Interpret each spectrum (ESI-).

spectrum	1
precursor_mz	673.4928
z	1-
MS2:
673.4916[68] <C36H70N2O7P- (precursor)>
671.9857[11]
351.8036[10]
319.6705[10]
211.2056[10] <C14H27O->
151.0396[9] <C8H7O3->
147.0017[9]
140.0117[100] <C2H7NO4P->
136.9556[11]
96.9043[9]
78.9587[13] <O3P->
END
Likely the lipid PE-Cer 34:2;O3 (C36H71N2O7P, [M-H]-). Retention time: 10.3 min. Collision energy 30.

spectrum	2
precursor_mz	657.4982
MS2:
657.4976[100] <C36H70N2O6P- (precursor)>
140.0116[49] <C2H7NO4P->
112.9853[4]
78.9589[12] <O3P->
END
Likely formula C36H71N2O6P ([M-H]-, ion C36H70N2O6P-). Likely class: Organic phosphoric acids and derivatives. Retention time: 10.3 min. Collision energy 30.

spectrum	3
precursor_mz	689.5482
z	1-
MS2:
689.5482[100] <C41H73N2O6- (precursor)>
407.2913[11] <C23H39N2O4->
383.3527[7] <C24H47O3->
281.2485[22] <C18H33O2->
145.0615[31] <C5H9N2O3->
127.0511[27] <C5H7N2O2->
116.8787[5]
END
Best ion formula, uncertain: C41H73N2O6-. Likely class: Carboxylic acids and derivatives. This scan alone may not settle the call. Retention time: 10.3 min. Collision energy 30.

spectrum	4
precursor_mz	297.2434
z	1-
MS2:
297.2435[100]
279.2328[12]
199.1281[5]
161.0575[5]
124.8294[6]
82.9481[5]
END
The ion is C18H33O3-. May be an in-source fragment. Retention time: 10.3 min. Collision energy 30.

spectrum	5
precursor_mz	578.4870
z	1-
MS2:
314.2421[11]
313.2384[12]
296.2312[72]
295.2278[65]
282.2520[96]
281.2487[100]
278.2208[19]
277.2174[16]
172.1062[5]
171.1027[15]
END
The ion is C36H65O5-. Likely class: Fatty Acyls. The selected precursor is its M+1 isotope peak. Retention time: 10.3 min. Collision energy 30.

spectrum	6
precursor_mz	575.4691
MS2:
575.4681[14] <C36H63O5- (precursor)>
311.2227[44] <C18H31O4->
295.2278[6] <C18H31O3->
293.2122[49] <C18H29O3->
281.2485[100] <C18H33O2->
279.2333[7] <C18H31O2->
275.2018[5] <C18H27O2->
END
Best ion formula, uncertain: C36H63O5-. Likely class: Fatty Acyls. Retention time: 10.3 min. Collision energy 30.

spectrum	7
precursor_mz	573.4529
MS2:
519.9775[10]
331.2332[13]
311.2226[41] <C18H31O4->
293.2119[59] <C18H29O3->
291.1965[22] <C18H27O3->
281.2485[23] <C18H33O2->
279.2330[100] <C18H31O2->
240.2006[9]
206.9848[10]
171.1027[19] <C9H15O3->
170.1092[9]
148.8779[11]
148.8552[17]
148.8468[27]
148.8386[39]
148.8295[48]
148.8227[16]
148.8210[27]
148.8127[25]
109.0715[10]
79.9845[10]
END
The ion is C36H61O5-. This scan alone may not settle the call. Retention time: 10.3 min. Collision energy 30.

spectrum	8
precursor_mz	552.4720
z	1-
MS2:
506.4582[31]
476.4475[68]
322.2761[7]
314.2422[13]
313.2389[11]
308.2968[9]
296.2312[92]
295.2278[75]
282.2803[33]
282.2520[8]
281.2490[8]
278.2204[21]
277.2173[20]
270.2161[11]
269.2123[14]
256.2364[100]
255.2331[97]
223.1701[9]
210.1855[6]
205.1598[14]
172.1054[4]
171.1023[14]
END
The ion is C34H63O5-. The selected precursor is its M+1 isotope peak. The spectrum may be mixed. Retention time: 10.3 min. Collision energy 30.

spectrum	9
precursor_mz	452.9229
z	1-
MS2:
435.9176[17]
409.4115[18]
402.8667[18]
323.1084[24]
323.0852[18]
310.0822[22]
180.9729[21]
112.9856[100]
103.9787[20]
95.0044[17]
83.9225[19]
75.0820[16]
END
Reads as inorganic or metal-containing ion. This scan alone may not settle the call. Retention time: 10.4 min. Collision energy 30.

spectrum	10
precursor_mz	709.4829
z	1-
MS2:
279.2329[100] <C18H31O2->
148.8461[4]
148.8357[10]
148.8254[8]
END
Likely formula C40H71O8P ([M-H]-, ion C40H70O8P-). Likely class: Glycerophospholipids. This scan alone may not settle the call. Retention time: 10.4 min. Collision energy 30.
Ranked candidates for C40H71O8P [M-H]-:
CCC=CCC=CCC=CCCCCCCCC(=O)OC(COC(=O)CCCCCCCC=CCCCCCCCC)COP(=O)(O)OC (0.23)
CCC=CCC=CCC=CCCCCCCCCCC(=O)OC(COC(=O)CCCCCCCC=CCCCCCC)COP(=O)(O)OC (0.06)
CCCCC=CCC=CCCCCCCCC(=O)OCC(COP(=O)(O)OCC)OC(=O)CCCCCCCC=CCC=CCCCCC (0.06)
CCCC=CCC=CCCCCCCCC(=O)OCC(COP(=O)(O)OCCC)OC(=O)CCCCCCCC=CCC=CCCCCC (0.04)
not listed (0.61)

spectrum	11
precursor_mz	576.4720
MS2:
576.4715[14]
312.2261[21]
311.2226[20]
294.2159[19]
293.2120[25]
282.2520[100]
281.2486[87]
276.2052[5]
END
Best ion formula, uncertain: C36H63O5-. The selected precursor is its M+1 isotope peak. Retention time: 10.4 min. Collision energy 30.

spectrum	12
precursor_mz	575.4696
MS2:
575.4676[7] <C36H63O5- (precursor)>
311.2228[26] <C18H31O4->
293.2122[26] <C18H29O3->
281.2486[100] <C18H33O2->
END
Best ion formula, uncertain: C36H63O5-. Likely class: Fatty Acyls. Retention time: 10.4 min. Collision energy 30.

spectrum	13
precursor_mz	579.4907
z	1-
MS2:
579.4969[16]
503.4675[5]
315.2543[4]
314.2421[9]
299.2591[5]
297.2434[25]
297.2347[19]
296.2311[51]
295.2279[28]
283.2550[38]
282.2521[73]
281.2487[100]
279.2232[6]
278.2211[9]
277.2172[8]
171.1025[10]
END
Best ion formula, uncertain: C36H65O5-. The selected precursor is its M+2 isotope peak. Retention time: 10.4 min. Collision energy 30.

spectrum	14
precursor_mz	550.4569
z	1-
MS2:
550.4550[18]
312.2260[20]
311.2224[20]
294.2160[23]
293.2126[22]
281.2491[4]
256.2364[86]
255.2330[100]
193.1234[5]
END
The ion is C34H61O5-. The selected precursor is its M+1 isotope peak. Retention time: 10.4 min. Collision energy 30.

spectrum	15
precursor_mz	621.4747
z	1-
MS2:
575.4678[16] <C36H63O5- (loss of CH2O2)>
311.2228[31] <C18H31O4->
293.2122[24] <C18H29O3->
281.2486[100] <C18H33O2->
275.2018[5] <C18H27O2->
END
Best ion formula, uncertain: C37H65O7-. Retention time: 10.4 min. Collision energy 30.

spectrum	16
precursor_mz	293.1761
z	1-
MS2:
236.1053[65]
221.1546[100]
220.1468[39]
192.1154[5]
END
Formula candidates: C17H25O4-, score 0.88. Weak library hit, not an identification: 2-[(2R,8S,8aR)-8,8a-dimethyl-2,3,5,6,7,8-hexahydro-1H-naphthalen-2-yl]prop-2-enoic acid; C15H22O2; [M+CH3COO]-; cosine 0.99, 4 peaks. Retention time: 10.4 min. Collision energy 30.

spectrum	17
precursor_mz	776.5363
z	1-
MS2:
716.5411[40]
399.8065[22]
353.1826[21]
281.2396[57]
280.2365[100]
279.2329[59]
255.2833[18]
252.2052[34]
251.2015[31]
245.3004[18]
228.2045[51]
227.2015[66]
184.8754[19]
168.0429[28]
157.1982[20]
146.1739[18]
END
The ion is C41H77NO10P-. The selected precursor is its M+2 isotope peak. Retention time: 10.4 min. Collision energy 30.

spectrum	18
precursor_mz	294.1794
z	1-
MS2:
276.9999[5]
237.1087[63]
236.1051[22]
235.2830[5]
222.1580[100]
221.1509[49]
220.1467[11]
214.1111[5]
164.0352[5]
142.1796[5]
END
The ion is C17H25O4-. The selected precursor is its M+1 isotope peak. Retention time: 10.5 min. Collision energy 30.

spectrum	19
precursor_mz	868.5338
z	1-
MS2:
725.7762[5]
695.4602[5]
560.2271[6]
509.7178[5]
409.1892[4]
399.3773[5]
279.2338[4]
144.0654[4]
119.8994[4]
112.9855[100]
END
Best ion formula, uncertain: C46H79NO12P-. This scan alone may not settle the call. Some main peaks are unassigned, so the spectrum may be mixed. Retention time: 10.5 min. Collision energy 30.

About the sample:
Source: Helicoverpa armigera
Acquired on: Thermo Fusion Tribrid Orbitrap
Preparation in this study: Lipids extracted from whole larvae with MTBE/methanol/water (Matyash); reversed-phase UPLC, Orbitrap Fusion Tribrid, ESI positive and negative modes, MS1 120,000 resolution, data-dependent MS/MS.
Run details: method: negative mode; material: whole larvae; treatment: artificial diet (control); medium: artificial diet; time: late response (48 h)
Dataset: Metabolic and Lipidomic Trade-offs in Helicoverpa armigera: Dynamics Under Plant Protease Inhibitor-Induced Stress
